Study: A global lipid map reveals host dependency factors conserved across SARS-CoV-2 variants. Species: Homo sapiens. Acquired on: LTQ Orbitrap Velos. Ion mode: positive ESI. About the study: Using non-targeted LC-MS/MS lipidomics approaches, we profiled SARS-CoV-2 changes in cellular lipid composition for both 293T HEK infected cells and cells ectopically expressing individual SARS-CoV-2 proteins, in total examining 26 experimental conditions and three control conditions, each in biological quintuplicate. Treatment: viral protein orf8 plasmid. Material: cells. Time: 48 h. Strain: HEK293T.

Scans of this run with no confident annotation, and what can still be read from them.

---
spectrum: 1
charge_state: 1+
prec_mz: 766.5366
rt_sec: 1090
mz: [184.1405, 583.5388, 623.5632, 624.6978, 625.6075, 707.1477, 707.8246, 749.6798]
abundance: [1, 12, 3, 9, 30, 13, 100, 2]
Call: The ion is C41H78NNaO8P+. A better scan would help confirm this. Much of the strong signal is not assigned to this ion.

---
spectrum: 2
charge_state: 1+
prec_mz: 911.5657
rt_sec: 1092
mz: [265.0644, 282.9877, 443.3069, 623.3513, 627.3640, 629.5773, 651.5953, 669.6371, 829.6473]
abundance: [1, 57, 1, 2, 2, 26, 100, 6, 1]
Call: C47H85NaO13P+; most likely C47H85O13P as [M+Na]+. No structure assigned. A better scan would help confirm this.
Fragment ions: m/z 651.5953 C41H79O5+

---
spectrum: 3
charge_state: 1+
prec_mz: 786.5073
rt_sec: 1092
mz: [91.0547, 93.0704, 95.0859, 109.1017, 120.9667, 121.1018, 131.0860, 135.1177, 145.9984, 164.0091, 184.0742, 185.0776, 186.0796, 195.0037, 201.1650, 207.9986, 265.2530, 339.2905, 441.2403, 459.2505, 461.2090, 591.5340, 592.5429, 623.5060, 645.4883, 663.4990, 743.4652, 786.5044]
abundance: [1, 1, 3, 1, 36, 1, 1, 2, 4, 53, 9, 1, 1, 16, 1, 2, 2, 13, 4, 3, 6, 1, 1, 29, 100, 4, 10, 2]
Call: Tentative composition C43H74NNaO8P+. Likely class: Glycerophospholipids.
Fragment ions: m/z 786.5044 precursor; m/z 743.4652 C41H69NaO8P+ loss of C2H5N; m/z 645.4883 C41H66NaO4+; m/z 461.2090 C23H35NaO6P+; m/z 339.2905 C21H39O3+; m/z 195.0037 C3H9NaO6P+; m/z 164.0091 C2H8NNaO4P+

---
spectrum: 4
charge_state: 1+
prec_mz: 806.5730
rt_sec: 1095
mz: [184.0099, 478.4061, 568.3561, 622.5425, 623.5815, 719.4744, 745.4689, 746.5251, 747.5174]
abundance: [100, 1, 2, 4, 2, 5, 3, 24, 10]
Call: Tentative composition C46H81NO8P+. A better scan would help confirm this.

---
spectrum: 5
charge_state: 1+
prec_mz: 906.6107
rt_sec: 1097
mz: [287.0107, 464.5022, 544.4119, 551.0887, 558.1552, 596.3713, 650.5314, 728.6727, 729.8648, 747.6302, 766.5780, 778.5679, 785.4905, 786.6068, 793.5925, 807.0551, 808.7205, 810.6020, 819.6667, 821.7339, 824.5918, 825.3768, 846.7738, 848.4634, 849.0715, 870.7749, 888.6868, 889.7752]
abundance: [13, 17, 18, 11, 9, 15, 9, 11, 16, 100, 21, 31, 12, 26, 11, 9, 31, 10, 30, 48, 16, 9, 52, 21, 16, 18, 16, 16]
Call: Tentative composition C47H89NO13P+.

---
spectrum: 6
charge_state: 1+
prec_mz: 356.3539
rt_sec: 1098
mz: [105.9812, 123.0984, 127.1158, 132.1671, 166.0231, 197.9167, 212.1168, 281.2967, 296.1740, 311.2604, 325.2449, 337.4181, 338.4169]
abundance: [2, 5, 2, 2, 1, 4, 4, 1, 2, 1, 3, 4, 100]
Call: Tentative composition C22H46NO2+. Much of the strong signal is not assigned to this ion.

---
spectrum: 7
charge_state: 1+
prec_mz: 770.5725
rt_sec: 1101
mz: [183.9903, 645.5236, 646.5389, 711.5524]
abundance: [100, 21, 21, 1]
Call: Tentative composition C43H81NO8P+.

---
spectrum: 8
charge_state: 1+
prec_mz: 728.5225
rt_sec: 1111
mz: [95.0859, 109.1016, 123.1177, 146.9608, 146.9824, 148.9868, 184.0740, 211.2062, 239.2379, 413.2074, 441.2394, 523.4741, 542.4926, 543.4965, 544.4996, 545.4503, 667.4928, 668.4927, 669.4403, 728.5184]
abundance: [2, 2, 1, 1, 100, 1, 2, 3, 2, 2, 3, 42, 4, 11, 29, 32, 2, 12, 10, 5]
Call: C38H76NNaO8P+; most likely C38H76NO8P as [M+Na]+. No structure assigned. Likely class: Glycerophospholipids.
Fragment ions: m/z 728.5184 precursor; m/z 523.4741 C33H63O4+; m/z 146.9824 C2H5NaO4P+

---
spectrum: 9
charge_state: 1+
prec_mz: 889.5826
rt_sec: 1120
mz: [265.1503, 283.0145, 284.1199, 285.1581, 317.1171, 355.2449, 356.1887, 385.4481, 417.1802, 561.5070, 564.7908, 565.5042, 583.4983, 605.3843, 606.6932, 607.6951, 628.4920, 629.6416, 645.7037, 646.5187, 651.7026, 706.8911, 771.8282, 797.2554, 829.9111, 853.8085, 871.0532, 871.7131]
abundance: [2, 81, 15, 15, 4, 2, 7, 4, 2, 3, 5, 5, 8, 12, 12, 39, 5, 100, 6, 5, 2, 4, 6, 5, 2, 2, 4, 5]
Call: Tentative composition C47H86O13P+. A better scan would help confirm this. Much of the strong signal is not assigned to this ion.

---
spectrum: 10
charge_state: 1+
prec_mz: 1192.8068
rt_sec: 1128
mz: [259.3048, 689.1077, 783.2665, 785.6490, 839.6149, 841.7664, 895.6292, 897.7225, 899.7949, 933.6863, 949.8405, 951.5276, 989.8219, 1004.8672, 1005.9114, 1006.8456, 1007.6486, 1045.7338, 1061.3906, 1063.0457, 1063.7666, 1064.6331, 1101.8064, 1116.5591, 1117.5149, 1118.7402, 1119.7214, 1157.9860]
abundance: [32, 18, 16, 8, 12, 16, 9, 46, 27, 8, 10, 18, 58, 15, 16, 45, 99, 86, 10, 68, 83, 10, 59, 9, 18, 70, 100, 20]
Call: Tentative composition C58H106N13O13+.
Fragment ions: m/z 1119.7214 C54H95N12O13+ loss of C4H11N; m/z 1101.8064 C56H103N13O9+•; m/z 989.8219 C52H103N13O5+•; m/z 951.5276 C42H71N12O13+; m/z 841.7664 C51H97N6O3+

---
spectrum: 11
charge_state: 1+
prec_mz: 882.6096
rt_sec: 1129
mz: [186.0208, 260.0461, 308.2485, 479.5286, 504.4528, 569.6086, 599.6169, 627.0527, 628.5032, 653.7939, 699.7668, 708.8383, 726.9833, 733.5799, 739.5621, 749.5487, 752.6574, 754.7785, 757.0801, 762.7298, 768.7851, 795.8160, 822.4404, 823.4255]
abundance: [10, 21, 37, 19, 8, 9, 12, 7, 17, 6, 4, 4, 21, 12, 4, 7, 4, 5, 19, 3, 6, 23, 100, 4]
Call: Tentative composition C45H89NO13P+. Another ion of the same compound would help confirm this. Much of the strong signal is not assigned to this ion.

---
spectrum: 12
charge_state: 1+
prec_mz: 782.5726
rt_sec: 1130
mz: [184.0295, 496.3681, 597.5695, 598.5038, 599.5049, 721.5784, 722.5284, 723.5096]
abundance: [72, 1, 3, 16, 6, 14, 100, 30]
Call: Likely the lipid PC 36:4 (C44H80NO8P, [M+H]+).
Fragment ions: m/z 722.5284 C42H75O7P+•; m/z 721.5784 C43H80NO5P+•; m/z 184.0295 C8H9O3P+•

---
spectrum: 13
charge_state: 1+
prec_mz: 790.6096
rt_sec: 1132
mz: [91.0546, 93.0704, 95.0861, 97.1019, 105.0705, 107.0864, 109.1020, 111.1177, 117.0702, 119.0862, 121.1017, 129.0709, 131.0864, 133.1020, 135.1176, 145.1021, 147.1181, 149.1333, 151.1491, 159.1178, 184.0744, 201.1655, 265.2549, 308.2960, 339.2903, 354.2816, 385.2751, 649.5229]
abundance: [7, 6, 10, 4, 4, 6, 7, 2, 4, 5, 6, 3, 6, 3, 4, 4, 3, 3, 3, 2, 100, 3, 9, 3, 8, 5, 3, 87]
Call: By mass alone: 131.0864 C10H11+, 121.1017 C9H13+, 119.0862 C9H11+, 109.1020 C8H13+, 107.0864 C8H11+, 95.0861 C7H11+, 93.0704 C7H9+, 91.0546 C7H7+.

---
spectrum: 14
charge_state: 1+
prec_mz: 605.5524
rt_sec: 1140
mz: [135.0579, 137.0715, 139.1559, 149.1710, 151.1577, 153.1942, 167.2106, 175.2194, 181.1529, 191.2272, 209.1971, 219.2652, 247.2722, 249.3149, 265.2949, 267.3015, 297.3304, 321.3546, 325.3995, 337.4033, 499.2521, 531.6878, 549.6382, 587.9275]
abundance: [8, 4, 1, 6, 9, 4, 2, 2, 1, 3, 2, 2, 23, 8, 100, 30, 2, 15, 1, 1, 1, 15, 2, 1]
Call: Tentative composition C39H73O4+. A better scan would help confirm this. Much of the strong signal is not assigned to this ion.

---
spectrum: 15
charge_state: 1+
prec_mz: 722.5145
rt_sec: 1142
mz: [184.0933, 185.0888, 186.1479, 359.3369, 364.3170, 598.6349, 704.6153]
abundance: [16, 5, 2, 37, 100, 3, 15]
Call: The ion is C41H73NO7P+. A better scan would help confirm this. Much of the strong signal is not assigned to this ion.

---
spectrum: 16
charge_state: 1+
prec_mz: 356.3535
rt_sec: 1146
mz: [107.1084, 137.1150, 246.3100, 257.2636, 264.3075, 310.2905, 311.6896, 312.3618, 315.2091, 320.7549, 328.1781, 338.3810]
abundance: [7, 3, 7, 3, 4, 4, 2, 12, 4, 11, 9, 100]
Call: Tentative composition C22H46NO2+. Much of the strong signal is not assigned to this ion.

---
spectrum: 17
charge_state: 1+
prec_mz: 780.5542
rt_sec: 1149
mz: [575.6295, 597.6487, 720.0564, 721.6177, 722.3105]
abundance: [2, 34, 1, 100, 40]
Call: The ion is C42H80NNaO8P+. A better scan would help confirm this. Much of the strong signal is not assigned to this ion.

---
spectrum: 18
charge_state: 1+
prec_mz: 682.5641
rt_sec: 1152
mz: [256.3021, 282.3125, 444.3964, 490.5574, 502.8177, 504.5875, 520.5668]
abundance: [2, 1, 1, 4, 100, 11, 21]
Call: Reads as inorganic or metal-containing ion.

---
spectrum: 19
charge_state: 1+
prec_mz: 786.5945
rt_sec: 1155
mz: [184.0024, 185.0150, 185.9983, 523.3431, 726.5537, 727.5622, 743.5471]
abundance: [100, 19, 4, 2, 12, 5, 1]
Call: A weak lead: PC 36:3, C44H82NO8P, [M+H]+. What was isolated is the M+2 isotope of that ion.
